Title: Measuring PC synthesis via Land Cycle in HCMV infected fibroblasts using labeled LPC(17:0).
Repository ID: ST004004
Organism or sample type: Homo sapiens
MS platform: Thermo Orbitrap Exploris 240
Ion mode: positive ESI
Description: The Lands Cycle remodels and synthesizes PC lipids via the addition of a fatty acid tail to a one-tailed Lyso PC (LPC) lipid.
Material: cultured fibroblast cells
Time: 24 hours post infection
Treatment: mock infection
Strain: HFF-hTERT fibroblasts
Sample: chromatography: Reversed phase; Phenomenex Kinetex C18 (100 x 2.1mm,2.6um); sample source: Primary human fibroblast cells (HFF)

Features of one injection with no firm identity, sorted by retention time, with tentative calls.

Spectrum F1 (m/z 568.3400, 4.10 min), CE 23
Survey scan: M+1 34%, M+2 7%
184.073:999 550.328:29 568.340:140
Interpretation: Probably LPC 22:6, C30H50NO7P, as [M+H]+.
Fragment ions: 568.340 = C30H51NO7P+ (precursor); 184.073 = C5H15NO4P+

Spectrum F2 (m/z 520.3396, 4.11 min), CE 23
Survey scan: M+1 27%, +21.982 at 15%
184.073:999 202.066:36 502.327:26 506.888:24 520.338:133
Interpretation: Probably LPC 18:2, C26H50NO7P, as [M+H]+.
Fragment ions: 520.338 = C26H51NO7P+ (precursor); 184.073 = C5H15NO4P+

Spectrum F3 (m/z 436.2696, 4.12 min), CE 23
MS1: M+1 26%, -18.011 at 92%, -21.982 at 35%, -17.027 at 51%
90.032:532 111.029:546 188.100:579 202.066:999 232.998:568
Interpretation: Best ion formula, uncertain: C24H38NO6+.

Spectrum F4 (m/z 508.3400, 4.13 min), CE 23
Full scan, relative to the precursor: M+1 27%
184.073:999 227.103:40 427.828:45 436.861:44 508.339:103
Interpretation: Probably LPC 17:1, C25H50NO7P, as [M+H]+.
Fragment ions: 508.339 = C25H51NO7P+ (precursor); 184.073 = C5H15NO4P+

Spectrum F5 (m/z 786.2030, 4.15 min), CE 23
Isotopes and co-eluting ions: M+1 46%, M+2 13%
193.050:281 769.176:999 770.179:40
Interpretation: Likely O=C1OCCOC(=O)c2ccc(cc2)C(=O)OCCOC(=O)c2ccc(cc2)C(=O)OCCOC(=O)c2ccc(cc2)C(=O)OCCOC(=O)c2ccc1cc2 (C40H32O16, [M+NH4]+).
Fragment ions: 769.176 = C40H33O16+ loss of NH3; 193.050 = C10H9O4+
Structure candidates for C40H32O16 [M+NH4]+, most likely first: O=C1OCCOC(=O)c2ccc(cc2)C(=O)OCCOC(=O)c2ccc(cc2)C(=O)OCCOC(=O)c2ccc(cc2)C(=O)OCCOC(=O)c2ccc1cc2, p=72%; other, p=28%

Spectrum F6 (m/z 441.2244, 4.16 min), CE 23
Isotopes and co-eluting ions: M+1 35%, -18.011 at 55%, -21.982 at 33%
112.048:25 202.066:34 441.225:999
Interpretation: Best ion formula, uncertain: C24H34NaO6+. This ion alone may not settle the call.

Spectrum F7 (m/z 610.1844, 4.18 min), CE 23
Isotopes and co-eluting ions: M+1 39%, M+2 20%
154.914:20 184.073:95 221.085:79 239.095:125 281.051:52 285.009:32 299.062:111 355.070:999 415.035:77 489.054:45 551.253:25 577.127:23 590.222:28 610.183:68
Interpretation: Likely siloxane background ion.

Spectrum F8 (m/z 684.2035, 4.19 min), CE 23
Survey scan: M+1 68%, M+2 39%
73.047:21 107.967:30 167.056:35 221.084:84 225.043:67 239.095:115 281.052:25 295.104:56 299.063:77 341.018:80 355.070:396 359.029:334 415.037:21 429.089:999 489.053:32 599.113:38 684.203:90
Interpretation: Likely siloxane background ion.

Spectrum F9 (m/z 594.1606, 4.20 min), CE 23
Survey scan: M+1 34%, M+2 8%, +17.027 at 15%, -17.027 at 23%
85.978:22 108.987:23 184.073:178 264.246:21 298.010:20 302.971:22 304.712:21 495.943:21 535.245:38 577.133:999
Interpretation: Best ion formula, uncertain: C30H28NO12+. This scan alone may not settle the call.
Fragment ions: 577.133 = C30H25O12+ loss of NH3; 184.073 = C9H12O4+•

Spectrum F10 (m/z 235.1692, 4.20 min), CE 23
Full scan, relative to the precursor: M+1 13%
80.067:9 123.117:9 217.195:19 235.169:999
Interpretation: Best ion formula, uncertain: C15H23O2+.

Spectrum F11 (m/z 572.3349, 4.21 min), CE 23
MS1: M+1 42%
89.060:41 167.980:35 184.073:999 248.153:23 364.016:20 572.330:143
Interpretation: Best ion formula, uncertain: C29H51NO8P+. This scan alone may not settle the call.
Fragment ions: 572.330 = C29H51NO8P+ (precursor); 184.073 = C5H15NO4P+

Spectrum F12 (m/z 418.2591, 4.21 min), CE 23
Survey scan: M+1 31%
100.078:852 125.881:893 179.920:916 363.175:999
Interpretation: Best ion formula, uncertain: C24H36NO5+. This ion alone may not settle the call. Some main peaks are unassigned, so the spectrum may be mixed.

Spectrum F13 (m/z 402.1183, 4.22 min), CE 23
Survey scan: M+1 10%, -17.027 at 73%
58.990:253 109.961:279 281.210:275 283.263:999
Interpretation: Best ion formula, uncertain: C20H20NO8+. This ion alone may not settle the call.

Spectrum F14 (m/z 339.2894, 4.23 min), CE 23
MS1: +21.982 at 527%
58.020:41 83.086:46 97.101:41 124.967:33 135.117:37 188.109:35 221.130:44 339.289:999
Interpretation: Best ion formula, uncertain: C21H39O3+.

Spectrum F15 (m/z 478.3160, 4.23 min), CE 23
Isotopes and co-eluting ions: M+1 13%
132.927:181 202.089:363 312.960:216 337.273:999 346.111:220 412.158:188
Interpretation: Best ion formula, uncertain: C27H44NO6+. This scan alone may not settle the call.

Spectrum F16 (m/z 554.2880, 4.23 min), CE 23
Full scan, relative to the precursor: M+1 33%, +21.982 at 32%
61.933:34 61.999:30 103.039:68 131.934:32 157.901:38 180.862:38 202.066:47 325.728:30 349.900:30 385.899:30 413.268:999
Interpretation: Precursor loses C2H8NO4P to 413.268.
